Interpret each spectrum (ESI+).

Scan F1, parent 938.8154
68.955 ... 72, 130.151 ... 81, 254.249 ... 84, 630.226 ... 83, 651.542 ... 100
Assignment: Best ion formula, uncertain: C60H108NO6+. Retention time: 21.3 min. CE 55.

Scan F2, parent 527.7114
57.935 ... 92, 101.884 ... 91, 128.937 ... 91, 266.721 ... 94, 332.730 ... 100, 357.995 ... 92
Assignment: Likely inorganic or metal-containing ion. Retention time: 21.7 min. CE 55.

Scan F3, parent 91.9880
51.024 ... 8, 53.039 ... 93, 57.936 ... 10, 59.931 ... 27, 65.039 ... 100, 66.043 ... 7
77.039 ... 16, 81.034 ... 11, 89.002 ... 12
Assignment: No confident formula. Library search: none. Retention time: 21.8 min. CE 55.

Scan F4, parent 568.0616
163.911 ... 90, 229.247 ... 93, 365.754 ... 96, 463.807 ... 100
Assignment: Likely inorganic or metal-containing ion. Retention time: 22.5 min. CE 55.

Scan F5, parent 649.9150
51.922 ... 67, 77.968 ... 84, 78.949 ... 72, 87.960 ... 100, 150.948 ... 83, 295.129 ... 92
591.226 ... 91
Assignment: Likely inorganic or metal-containing ion. Retention time: 22.6 min. CE 55.

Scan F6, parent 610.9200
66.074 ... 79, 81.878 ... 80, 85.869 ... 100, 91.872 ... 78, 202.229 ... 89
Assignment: Likely inorganic or metal-containing ion. Retention time: 22.7 min. CE 55.

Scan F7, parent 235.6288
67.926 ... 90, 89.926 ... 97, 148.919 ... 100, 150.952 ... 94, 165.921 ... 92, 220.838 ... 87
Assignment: Likely inorganic or metal-containing ion. Retention time: 23.0 min. CE 55.

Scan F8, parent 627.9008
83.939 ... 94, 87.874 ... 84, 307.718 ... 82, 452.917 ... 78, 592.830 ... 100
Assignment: Likely inorganic or metal-containing ion. Retention time: 23.8 min. CE 55.

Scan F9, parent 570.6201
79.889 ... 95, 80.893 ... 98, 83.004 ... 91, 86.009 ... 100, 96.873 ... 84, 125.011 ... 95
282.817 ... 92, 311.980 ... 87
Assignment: Likely inorganic or metal-containing ion. Retention time: 23.9 min. CE 55.

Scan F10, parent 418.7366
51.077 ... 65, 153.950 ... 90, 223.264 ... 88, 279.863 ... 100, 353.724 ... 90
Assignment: Likely inorganic or metal-containing ion. Retention time: 24.5 min. CE 55.

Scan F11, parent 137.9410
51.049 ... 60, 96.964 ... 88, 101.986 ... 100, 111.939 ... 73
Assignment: Likely inorganic or metal-containing ion. Retention time: 24.5 min. CE 55.

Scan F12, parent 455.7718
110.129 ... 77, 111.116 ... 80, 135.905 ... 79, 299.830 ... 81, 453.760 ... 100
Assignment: Likely inorganic or metal-containing ion. Retention time: 24.6 min. CE 55.

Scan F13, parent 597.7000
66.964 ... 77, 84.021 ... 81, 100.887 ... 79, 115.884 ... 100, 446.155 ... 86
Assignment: Likely inorganic or metal-containing ion. Retention time: 24.7 min. CE 55.

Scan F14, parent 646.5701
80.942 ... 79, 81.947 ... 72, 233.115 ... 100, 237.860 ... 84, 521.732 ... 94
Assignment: Likely inorganic or metal-containing ion. Retention time: 24.9 min. CE 55.

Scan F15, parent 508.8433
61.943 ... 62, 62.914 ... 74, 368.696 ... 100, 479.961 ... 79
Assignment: Likely inorganic or metal-containing ion. Retention time: 25.0 min. CE 55.

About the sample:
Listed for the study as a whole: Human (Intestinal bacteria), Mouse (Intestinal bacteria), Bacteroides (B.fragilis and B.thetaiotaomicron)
Mass spectrometer: Thermo Q-Exactive HF
Time: 24 h
Material: microbial cells
Treatment: 13C-labelled inulin tracer
Method: Fmoc-derivatization-LC-HRMS
Run details: sample source: mouse feces
Study: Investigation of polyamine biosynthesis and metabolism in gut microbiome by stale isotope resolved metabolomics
